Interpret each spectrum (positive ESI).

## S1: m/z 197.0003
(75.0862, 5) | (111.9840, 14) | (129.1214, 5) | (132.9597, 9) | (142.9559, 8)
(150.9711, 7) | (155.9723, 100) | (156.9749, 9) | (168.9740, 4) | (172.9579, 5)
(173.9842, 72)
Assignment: Likely inorganic or metal-containing ion. (p = 0.80). Elutes at 2.2 min.

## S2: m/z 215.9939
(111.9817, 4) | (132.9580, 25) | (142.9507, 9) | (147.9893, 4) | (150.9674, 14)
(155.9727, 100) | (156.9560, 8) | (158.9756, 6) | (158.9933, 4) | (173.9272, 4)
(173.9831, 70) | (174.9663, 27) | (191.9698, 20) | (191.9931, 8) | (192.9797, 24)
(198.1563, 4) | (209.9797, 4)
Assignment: Likely inorganic or metal-containing ion. (p = 0.80). Elutes at 2.3 min.

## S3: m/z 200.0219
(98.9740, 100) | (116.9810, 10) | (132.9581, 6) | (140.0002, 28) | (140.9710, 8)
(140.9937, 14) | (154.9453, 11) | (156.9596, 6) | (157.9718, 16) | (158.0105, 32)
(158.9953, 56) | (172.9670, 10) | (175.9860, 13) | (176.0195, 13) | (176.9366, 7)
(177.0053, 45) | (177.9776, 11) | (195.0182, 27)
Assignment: Reads as calcium adduct ion (CaC6H10NO4+). (p = 0.97). Elutes at 2.3 min.

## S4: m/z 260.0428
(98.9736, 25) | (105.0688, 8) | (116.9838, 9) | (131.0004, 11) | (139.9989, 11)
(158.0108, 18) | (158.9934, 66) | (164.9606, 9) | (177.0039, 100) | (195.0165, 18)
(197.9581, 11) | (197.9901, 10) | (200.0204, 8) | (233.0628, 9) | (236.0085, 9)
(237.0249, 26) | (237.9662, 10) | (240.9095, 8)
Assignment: Reads as calcium adduct ion (CaC8H14NO6+). (p = 0.95). Elutes at 2.3 min.

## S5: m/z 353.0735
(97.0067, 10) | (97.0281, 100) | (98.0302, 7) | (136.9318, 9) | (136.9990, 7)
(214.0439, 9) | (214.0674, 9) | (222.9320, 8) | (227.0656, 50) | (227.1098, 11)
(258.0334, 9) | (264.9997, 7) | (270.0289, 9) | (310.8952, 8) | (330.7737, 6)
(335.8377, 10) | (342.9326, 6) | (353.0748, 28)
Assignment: Tentatively nicotinate mononucleotide, O=C([O-])c1ccc[n+](C2OC(COP(=O)(O)O)C(O)C2O)c1 (C11H14NO9P, [M+NH4]+). (p = 0.56). Elutes at 2.3 min.
Chance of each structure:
- nicotinate mononucleotide, O=C([O-])c1ccc[n+](C2OC(COP(=O)(O)O)C(O)C2O)c1 as [M+NH4]+: 0.56
- COP(=O)(OC)OCC1OC(n2ccc(=O)[nH]c2=O)C(O)C1O as [M+H]+: 0.05
- none of these: 0.39
Annotated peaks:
- 353.0748 = precursor
- 264.9997 = C10H6N2O5P+ (loss of CH12O4)
- 136.9990 = C3H6O4P+
- 97.0281 = C5H5O2+

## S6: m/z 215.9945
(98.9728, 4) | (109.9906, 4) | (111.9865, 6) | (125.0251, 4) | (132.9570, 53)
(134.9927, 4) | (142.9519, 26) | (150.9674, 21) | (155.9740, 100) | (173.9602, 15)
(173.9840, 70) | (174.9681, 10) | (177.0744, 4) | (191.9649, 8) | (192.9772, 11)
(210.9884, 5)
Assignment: Likely inorganic or metal-containing ion. (p = 0.80). Elutes at 2.3 min.

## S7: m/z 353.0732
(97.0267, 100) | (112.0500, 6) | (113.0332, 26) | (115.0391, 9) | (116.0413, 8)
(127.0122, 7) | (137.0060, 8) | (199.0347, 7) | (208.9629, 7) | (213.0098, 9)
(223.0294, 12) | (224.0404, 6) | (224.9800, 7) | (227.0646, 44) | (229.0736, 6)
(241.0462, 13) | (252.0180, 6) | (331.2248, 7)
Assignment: By mass alone: 115.0391 C5H7O3+, 113.0332 C4H5N2O2+. Formula: undetermined. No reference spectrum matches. Elutes at 2.3 min.

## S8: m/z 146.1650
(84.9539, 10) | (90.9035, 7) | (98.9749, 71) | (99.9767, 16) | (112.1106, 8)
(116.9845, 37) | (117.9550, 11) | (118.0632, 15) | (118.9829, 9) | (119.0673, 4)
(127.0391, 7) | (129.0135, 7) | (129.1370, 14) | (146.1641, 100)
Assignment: Mass differences fit NH3 to 129.1370. Formula: undetermined. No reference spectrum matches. Elutes at 2.3 min.

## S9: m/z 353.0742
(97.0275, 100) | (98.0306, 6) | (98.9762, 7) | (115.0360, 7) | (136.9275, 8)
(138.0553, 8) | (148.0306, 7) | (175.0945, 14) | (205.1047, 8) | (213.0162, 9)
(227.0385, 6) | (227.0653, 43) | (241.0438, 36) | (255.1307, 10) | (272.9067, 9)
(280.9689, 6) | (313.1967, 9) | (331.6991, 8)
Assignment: Tentatively nicotinate mononucleotide, O=C([O-])c1ccc[n+](C2OC(COP(=O)(O)O)C(O)C2O)c1 (C11H14NO9P, [M+NH4]+). (p = 0.56). Elutes at 2.3 min.
Chance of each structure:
- nicotinate mononucleotide, O=C([O-])c1ccc[n+](C2OC(COP(=O)(O)O)C(O)C2O)c1 as [M+NH4]+: 0.56
- COP(=O)(OC)OCC1OC(n2ccc(=O)[nH]c2=O)C(O)C1O as [M+H]+: 0.06
- none of these: 0.38
Annotated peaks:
- 241.0438 = C9H9N2O6+
- 227.0653 = C9H11N2O5+
- 138.0553 = C7H8NO2+
- 97.0275 = C5H5O2+

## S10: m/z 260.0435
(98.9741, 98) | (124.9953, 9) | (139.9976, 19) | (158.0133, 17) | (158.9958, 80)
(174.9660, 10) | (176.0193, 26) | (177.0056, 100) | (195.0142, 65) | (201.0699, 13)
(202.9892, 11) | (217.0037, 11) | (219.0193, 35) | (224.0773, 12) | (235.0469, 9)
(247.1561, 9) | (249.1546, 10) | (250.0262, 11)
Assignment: Reads as calcium adduct ion (CaC8H14NO6+). (p = 0.95). Elutes at 2.3 min.

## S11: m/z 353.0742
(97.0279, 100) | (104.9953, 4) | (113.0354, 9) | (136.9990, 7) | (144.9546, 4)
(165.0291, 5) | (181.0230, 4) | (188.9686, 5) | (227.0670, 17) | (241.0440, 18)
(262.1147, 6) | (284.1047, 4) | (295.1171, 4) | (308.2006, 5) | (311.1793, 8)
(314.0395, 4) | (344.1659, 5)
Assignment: Tentative formulas, best first: C11H18N2O9P+, score 0.23. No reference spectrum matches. Elutes at 2.3 min.

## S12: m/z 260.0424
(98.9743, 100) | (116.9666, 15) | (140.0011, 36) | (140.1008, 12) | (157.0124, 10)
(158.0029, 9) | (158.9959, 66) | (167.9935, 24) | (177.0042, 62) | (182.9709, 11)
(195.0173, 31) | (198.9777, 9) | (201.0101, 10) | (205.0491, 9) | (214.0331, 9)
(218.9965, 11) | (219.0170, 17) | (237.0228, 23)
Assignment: Reads as calcium adduct ion (CaC8H14NO6+). This scan alone may not settle the call. (p = 0.93). Elutes at 2.3 min.

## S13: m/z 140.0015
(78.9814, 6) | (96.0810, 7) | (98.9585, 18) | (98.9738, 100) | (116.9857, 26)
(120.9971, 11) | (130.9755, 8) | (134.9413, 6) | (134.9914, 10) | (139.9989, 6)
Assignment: Likely inorganic or metal-containing ion. (p = 0.80). Elutes at 2.3 min.

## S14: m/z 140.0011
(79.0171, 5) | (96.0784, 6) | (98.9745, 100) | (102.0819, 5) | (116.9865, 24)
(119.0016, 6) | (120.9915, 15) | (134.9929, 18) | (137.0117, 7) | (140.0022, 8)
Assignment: Likely inorganic or metal-containing ion. (p = 0.80). Elutes at 2.4 min.

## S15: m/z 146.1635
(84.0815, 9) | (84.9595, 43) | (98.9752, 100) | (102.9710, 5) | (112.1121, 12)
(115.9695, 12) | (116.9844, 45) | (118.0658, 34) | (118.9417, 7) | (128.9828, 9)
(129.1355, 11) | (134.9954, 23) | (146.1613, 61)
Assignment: Mass differences fit NH3 to 129.1355. Formula: undetermined. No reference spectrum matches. Elutes at 2.4 min.

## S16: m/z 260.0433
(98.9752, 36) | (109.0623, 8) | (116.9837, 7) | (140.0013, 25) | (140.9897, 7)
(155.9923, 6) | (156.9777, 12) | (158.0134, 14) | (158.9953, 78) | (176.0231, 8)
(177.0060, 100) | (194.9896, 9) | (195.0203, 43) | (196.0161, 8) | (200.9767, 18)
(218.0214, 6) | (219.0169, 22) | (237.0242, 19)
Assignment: Reads as calcium adduct ion (CaC8H14NO6+). (p = 0.95). Elutes at 2.4 min.

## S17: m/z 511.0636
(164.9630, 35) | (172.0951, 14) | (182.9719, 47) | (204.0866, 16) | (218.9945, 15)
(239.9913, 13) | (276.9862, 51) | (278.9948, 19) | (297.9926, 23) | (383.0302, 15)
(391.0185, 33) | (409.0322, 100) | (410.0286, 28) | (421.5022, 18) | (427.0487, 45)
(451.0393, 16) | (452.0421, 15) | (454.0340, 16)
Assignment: Mass differences fit C2H4O2 to 451.0393. Formula: undetermined. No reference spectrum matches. Elutes at 2.4 min.

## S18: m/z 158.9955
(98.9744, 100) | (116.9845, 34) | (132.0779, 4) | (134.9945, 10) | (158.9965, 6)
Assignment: Likely inorganic or metal-containing ion. (p = 0.80). Elutes at 2.5 min.

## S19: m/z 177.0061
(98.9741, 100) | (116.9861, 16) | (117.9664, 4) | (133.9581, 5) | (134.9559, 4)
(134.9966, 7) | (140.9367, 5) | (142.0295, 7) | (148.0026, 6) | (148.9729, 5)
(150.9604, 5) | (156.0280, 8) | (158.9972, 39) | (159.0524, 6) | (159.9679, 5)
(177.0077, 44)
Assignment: Likely inorganic or metal-containing ion. (p = 0.80). Elutes at 2.5 min.

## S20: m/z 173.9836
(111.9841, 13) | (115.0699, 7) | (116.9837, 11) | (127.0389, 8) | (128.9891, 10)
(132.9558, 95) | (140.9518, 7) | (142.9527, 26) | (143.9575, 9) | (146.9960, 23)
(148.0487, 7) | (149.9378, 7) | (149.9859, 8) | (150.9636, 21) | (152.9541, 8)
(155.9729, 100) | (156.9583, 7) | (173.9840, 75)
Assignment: Likely inorganic or metal-containing ion. (p = 0.65). Elutes at 2.5 min.

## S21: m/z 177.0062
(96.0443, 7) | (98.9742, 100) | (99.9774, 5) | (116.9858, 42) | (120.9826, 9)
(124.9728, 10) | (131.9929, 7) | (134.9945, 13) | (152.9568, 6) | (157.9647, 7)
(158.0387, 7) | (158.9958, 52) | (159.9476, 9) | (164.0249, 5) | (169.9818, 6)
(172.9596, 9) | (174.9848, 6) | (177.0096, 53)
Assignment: Likely inorganic or metal-containing ion. (p = 0.80). Elutes at 2.5 min.

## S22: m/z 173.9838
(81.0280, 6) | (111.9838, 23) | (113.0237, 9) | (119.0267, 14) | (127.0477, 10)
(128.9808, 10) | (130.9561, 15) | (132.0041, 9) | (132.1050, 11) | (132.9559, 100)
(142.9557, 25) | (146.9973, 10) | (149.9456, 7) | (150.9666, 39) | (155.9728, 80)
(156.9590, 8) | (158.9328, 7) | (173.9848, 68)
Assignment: Likely inorganic or metal-containing ion. (p = 0.80). Elutes at 2.5 min.

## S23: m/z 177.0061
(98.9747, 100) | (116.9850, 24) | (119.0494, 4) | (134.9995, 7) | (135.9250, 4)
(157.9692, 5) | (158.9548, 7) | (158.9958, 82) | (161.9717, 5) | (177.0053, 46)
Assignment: Likely inorganic or metal-containing ion. (p = 0.80). Elutes at 2.5 min.

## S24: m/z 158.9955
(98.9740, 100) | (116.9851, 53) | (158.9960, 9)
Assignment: Likely inorganic or metal-containing ion. (p = 0.80). Elutes at 2.5 min.

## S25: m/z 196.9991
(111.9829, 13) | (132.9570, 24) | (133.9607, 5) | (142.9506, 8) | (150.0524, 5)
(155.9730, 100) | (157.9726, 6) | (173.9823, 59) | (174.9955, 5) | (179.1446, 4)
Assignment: Likely inorganic or metal-containing ion. (p = 0.80). Elutes at 2.5 min.

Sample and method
Organism or sample type: Mus musculus
Mass spectrometer: Bruker impact HD (Q-TOF)
Preparation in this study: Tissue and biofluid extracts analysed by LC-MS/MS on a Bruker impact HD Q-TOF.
Time: embryonic day 17.5
Title: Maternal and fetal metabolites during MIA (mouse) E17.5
Keywords: Microbiome, pregnancy, fetomaternal
